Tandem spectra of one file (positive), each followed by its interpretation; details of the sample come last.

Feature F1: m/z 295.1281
strong (>30%): 166.0831 120.0750
medium (5-30%): 295.1264 [precursor] 84.0366 278.1018 [C14H16NO5+ (NH3 lost)] 130.0440 186.0895 [C12H12NO+ (C2H7NO4 lost)] 232.0955 [C13H14NO3+ (CH5NO2 lost)] 167.0854 121.0768
weak (<5%): 149.0542 [C4H9N2O4+ (C10H10O lost)] 110.0664 107.0420 131.0446 103.0479 86.0891 279.1045 187.0923 277.1165 233.0989 102.0479 116.0645 84.0703 85.0401 293.1083
Best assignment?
Tentatively Glutamylphenylalanine, NC(CCC(=O)NC(Cc1ccccc1)C(=O)O)C(=O)O or a related isomer (C14H18N2O5, [M+H]+). Likely class: Carboxylic acids and derivatives. Retention 1.3 min.
Chance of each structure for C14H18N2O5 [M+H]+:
Glutamylphenylalanine, NC(CCC(=O)NC(Cc1ccccc1)C(=O)O)C(=O)O, p=39%
none of these, p=61%

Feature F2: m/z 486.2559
strong (>30%): 229.1535 [C11H21N2O3+]
medium (5-30%): 129.0614 258.1085 [C10H16N3O5+] 147.0719 230.1554 240.0979 [C10H14N3O4+] 84.0369 102.0483
weak (<5%): 86.0897 486.2570 [precursor] 130.0458 259.1096 245.1264 241.0817 260.1558 215.1387 469.2280 341.1812 244.1319 355.1546 178.0457 197.1229 167.0768 243.1300 148.0810 130.0601 195.0796 148.0537
Identity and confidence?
Tentative composition C21H36N5O8+. Retention 1.3 min.

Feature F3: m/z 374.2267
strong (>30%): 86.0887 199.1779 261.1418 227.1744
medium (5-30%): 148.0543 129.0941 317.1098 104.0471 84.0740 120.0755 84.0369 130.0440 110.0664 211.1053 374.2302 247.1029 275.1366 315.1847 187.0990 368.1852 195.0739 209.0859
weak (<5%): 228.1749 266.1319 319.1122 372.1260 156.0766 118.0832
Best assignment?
Likely formula C17H31N3O6 ([M+H]+, ion C17H32N3O6+). Some main peaks are unassigned, so the spectrum may be mixed. Retention 1.3 min.

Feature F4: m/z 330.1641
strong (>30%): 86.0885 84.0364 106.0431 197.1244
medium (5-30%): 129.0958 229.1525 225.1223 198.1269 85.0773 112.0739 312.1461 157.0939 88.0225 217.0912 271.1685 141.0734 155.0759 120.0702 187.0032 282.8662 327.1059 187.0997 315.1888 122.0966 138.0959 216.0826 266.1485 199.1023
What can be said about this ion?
Tentative composition C14H24N3O6+. A better scan would help confirm this. Some main peaks are unassigned, so the spectrum may be mixed. Retention 1.3 min.

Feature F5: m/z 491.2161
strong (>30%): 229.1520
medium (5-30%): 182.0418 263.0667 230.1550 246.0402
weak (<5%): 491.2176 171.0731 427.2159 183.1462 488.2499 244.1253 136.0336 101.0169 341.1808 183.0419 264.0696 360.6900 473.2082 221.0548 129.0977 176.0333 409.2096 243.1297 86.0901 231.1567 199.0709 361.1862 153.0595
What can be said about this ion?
Likely formula C20H34N4O8S ([M+H]+, ion C20H35N4O8S+). Some main peaks are unassigned, so the spectrum may be mixed. Retention 1.4 min.

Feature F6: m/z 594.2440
strong (>30%): 591.2919 591.7933 332.1426 138.0483 [C8H10S+•] 594.2437 [precursor] 592.2923 110.0657
medium (5-30%): 219.0773 223.1528 [C10H23O5+] 463.1469 [C17H27N4O9S+ (C6H13NO2 lost)] 178.1298 [C5H16N5O2+] 348.1212 361.1946 376.1690 202.0500 251.1467 474.2516 333.1488 129.0956 530.2473 155.0767 582.2881 474.7569 576.2312 [C23H38N5O10S+ (H2O lost)] 425.7263 240.1340 [C11H18N3O3+] 235.0880 424.7108
What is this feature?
Likely formula C23H39N5O11S ([M+H]+, ion C23H40N5O11S+). A better scan would help confirm this. Retention 1.4 min.

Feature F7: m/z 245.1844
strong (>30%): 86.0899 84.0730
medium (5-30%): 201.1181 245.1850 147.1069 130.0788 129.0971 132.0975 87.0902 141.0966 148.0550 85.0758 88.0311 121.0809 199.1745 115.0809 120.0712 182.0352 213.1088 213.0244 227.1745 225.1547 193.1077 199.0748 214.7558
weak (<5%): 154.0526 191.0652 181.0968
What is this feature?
Ion formula C12H25N2O3+; adduct and structure open. A better scan would help confirm this. Some main peaks are unassigned, so the spectrum may be mixed. Retention 1.4 min.

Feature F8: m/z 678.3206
strong (>30%): 678.3221 [precursor] 235.0808 304.1034 322.1131
medium (5-30%): 244.1263 190.0583 435.1990 217.0711 294.1175 189.0730 193.0686 147.0733 407.2069 236.0830 323.1162 417.1904 165.0733 130.0450 305.1007 218.0513
weak (<5%): 389.1927 172.0443 [C3H10NO7+] 436.1938 227.1003 191.0639 110.0635 174.0644 295.1238
Annotation?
Tentative composition C29H44N9O10+. Retention 1.4 min.

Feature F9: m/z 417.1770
strong (>30%): 256.1435 [C15H18N3O+ (C5H7NO5 lost)] 415.2556 417.1784 [precursor] 320.1261 284.1378 [C16H18N3O2+ (C4H7NO4 lost)] 316.1873 [C17H24N4O2+•] 303.0982 [C15H15N2O5+ (C5H10N2O lost)] 159.0884 197.1264 [C10H17N2O2+] 86.0891 125.0650 183.1463
medium (5-30%): 144.0768 [C5H10N3O2+] 169.1296 317.1935 321.1278 310.2132 257.1459 211.1388 132.0752 [C4H10N3O2+] 170.0564 [C6H8N3O3+] 219.1290 130.0607 [C4H8N3O2+] 211.1256 213.1577 171.1089 247.1276 [C10H19N2O5+ (C10H6N2O lost)] 126.0666
What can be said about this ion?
Likely O=C(O)CC(NC(=O)C(Cc1c[nH]c2ccccc12)NC(=O)C1CCCN1)C(=O)O or a close isomer (C20H24N4O6, [M+H]+). Retention 1.5 min.
Chance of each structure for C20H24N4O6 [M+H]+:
O=C(O)CC(NC(=O)C(Cc1c[nH]c2ccccc12)NC(=O)C1CCCN1)C(=O)O, p=75%
none of these, p=25%

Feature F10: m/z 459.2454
strong (>30%): 217.1165 [C9H17N2O4+]
medium (5-30%): 86.0890 203.1011 [C8H15N2O4+] 215.1372 [C10H19N2O3+] 360.6882 218.1189 84.0736 129.0971 245.1142 [C10H17N2O5+] 244.1267 [C10H18N3O4+]
weak (<5%): 242.1490 [C11H20N3O3+] 131.1120 343.1982 [C15H27N4O5+ (C5H8O3 lost)] 361.1890 116.0655 170.1143 243.1340 [C11H19N2O4+] 197.1286 199.1061 391.7211 110.0667 214.1490 102.0485 240.1485 240.1379 204.1030 129.0610 356.1862
Annotation?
Likely formula C20H34N4O8 ([M+H]+, ion C20H35N4O8+). A better scan would help confirm this. Retention 1.5 min.
Chance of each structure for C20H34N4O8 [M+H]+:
CCC(C)C(NC(=O)C(N)CCC(=O)O)C(=O)N1CCCC1C(=O)NC(C(=O)O)C(C)O (in silico), p=7%
CC(C)CC(NC(=O)C(N)CCC(=O)O)C(=O)N1CCCC1C(=O)NC(C(=O)O)C(C)O (in silico), p=5%
none of these, p=88%

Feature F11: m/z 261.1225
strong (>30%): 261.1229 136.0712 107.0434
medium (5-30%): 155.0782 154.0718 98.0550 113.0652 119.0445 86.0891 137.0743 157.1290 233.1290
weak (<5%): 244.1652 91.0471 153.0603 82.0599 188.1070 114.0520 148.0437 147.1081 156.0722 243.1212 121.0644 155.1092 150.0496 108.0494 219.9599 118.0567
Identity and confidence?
Ion formula C14H17N2O3+; adduct and structure open. A better scan would help confirm this. Some main peaks are unassigned, so the spectrum may be mixed. Retention 1.5 min.

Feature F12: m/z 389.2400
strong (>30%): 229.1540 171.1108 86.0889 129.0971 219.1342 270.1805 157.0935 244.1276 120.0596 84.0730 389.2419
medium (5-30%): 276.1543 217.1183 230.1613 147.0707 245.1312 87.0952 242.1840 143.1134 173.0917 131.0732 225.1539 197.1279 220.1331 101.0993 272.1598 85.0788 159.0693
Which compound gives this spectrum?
Ion formula C17H33N4O6+; adduct and structure open. A better scan would help confirm this. Retention 1.5 min.

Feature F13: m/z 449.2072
strong (>30%): 247.1100 [C10H19N2O3S+] 316.1326 [C13H22N3O4S+ (C5H11NO3 lost)] 104.0464 185.0896 116.0645 203.1001
medium (5-30%): 334.1431 [C13H24N3O5S+ (C5H9NO2 lost)] 130.0808 175.1034 449.2101 [precursor] 317.1363 248.1141 86.0888 105.0485 272.1060 [C11H18N3O3S+ (C7H15NO4 lost)] 141.0615 288.1426 204.1028 199.1054 157.0942 186.0950
weak (<5%): 187.1407 318.1313 387.1686 112.0697 233.0939 271.1120 431.1994
Best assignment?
Tentatively CSCCC(NC(=O)C(NC(=O)C(N)C(C)O)C(C)O)C(=O)N1CCCC1C(=O)O or a related isomer (C18H32N4O7S, [M+H]+). Likely class: Carboxylic acids and derivatives. Retention 1.6 min.
Chance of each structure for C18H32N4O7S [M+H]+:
CSCCC(NC(=O)C(NC(=O)C(N)C(C)O)C(C)O)C(=O)N1CCCC1C(=O)O, p=58%
none of these, p=42%

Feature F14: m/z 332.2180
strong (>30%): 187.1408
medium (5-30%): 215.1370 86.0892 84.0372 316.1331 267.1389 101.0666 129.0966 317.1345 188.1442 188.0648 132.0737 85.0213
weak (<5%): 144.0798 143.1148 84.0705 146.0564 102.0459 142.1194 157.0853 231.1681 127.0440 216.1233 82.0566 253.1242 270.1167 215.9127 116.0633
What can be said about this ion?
Likely formula C15H29N3O5 ([M+H]+, ion C15H30N3O5+). Retention 1.6 min.

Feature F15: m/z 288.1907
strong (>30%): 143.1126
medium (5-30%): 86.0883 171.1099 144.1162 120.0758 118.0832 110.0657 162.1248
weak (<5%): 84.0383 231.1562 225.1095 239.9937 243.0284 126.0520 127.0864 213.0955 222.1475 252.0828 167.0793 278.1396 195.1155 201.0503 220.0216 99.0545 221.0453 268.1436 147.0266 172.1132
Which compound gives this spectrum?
Likely formula C13H25N3O4 ([M+H]+, ion C13H26N3O4+). Some main peaks are unassigned, so the spectrum may be mixed. Retention 1.7 min.

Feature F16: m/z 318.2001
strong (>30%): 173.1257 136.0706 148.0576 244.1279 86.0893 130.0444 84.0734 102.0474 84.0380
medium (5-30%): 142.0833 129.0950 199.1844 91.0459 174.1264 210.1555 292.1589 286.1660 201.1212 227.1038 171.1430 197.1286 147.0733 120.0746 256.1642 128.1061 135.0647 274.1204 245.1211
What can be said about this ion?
No confident match or formula. Retention 1.7 min.

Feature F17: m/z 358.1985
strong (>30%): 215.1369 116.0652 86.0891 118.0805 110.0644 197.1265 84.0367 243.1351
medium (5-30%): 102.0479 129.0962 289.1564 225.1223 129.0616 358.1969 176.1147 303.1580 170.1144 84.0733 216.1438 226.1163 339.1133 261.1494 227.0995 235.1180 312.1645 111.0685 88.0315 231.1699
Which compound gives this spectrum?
Tentative composition C16H28N3O6+. A better scan would help confirm this. Some main peaks are unassigned, so the spectrum may be mixed. Retention 1.7 min.

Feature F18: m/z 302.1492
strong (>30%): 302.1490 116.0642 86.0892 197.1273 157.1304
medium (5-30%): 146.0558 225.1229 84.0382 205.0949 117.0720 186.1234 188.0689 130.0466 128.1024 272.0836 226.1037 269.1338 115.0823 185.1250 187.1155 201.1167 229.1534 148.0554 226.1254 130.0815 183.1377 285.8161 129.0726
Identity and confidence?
Ion formula C16H20N3O3+; adduct and structure open. A better scan would help confirm this. Retention 1.7 min.

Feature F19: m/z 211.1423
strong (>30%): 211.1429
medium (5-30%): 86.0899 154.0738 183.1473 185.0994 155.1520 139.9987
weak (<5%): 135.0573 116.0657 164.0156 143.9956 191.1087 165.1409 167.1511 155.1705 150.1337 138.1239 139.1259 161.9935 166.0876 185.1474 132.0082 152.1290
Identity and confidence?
Ion formula C11H19N2O2+; adduct and structure open. A better scan would help confirm this. Retention 1.8 min.

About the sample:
Source given for the study: Homo sapiens
MS platform: maXis
Sample metadata: material: culture supernatant; extract: SPE, 100% methanol elution; setting: aerobic; medium: tryptic soy broth; strain: Staphylococcus epidermidis NIHLM023; method: C18 reverse phase, positive ESI, maXis Impact HD
Dataset: HMP cultures full set
Tags: bacteria, cultures, gut
Accession: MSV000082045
